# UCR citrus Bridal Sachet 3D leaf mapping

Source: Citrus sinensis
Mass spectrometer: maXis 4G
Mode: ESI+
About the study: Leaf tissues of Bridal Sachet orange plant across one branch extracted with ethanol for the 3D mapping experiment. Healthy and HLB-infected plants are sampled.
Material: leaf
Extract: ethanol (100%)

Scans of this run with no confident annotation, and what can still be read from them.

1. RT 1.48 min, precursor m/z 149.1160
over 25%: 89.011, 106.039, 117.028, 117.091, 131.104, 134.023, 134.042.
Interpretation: The ion is C7H17O3+. This scan alone may not settle the call.

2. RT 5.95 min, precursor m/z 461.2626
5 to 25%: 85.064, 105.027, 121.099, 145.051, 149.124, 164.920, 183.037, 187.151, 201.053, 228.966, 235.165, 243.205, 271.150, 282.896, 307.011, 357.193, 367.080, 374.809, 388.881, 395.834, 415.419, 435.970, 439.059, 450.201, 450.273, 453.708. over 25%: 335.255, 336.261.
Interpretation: Likely formula C23H41O7P ([M+H]+, ion C23H42O7P+). This scan alone may not settle the call. (p = 0.75).
Peaks:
  335.255 C21H35O3+
  145.051 C6H9O4+
  85.064 C5H9O+
Ranked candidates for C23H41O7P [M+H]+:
  CCC=CCC=CCC=CCCCCCCCC(=O)OCC(O)COP(=O)(O)OCC: 27%
  CCCCCC=CCC=CCC=CCCCCC(=O)OCC(O)COP(=O)(O)OCC: 14%
  something else: 59%

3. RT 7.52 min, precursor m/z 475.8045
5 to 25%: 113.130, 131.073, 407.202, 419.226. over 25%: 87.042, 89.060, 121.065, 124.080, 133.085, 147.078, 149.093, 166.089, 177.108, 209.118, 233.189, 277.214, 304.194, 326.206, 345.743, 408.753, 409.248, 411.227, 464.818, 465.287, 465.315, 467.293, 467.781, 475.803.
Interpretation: Fragments with one fitting formula: 89.060 C4H9O2+, 87.042 C4H7O2+. Formula: undetermined. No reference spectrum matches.

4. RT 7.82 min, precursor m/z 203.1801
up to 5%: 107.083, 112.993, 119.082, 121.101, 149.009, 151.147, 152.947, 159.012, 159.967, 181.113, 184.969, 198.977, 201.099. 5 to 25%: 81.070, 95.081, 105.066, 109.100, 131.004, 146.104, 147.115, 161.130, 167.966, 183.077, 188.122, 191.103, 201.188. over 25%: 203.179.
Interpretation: Ion formula probably C15H23+.

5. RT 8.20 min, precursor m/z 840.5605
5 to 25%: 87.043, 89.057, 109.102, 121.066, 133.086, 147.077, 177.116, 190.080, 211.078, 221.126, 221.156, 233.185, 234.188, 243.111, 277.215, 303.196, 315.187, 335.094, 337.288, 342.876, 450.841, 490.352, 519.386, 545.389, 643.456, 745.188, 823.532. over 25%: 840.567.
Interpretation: Ion formula probably C42H82NO15+. The call may need more than this one scan. (p = 0.53).
Peaks:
  840.567 precursor
  823.532 C42H79O15+ (loss of NH3)
  643.456 C32H67O12+
  519.386 C28H55O8+
  337.288 C25H37+
  335.094 C13H19O10+
  303.196 C19H27O3+
  277.215 C18H29O2+
  133.086 C6H13O3+
  121.066 C8H9O+
  109.102 C8H13+
  87.043 C4H7O2+

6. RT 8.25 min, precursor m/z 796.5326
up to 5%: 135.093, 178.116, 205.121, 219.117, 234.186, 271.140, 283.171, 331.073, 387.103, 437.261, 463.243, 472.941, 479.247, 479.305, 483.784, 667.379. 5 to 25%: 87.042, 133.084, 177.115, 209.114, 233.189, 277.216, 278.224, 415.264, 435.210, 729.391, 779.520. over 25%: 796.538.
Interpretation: Ion formula probably C40H78NO14+. This scan alone may not settle the call. (p = 0.77).
Peaks:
  796.538 precursor
  479.247 C22H39O11+
  283.171 C19H23O2+
  277.216 C18H29O2+
  271.140 C10H23O8+
  234.186 C15H24NO+
  233.189 C16H25O+
  219.117 C17H15+
  205.121 C13H17O2+
  133.084 C6H13O3+
Ranked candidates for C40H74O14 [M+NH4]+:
  Triton X-100.13, CC(C)(C)CC(C)(C)c1ccc(OCCOCCOCCOCCOCCOCCOCCOCCOCCOCCOCCOCCOCCO)cc1: 13%
  CCCCCCCCc1ccc(OCCOCCOCCOCCOCCOCCOCCOCCOCCOCCOCCOCCOCCO)cc1: 7%
  something else: 80%

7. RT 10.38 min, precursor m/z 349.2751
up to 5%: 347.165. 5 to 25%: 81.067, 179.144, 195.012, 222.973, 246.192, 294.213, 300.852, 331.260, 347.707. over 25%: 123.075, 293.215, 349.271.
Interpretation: Ion formula probably C22H37O3+. This scan alone may not settle the call.
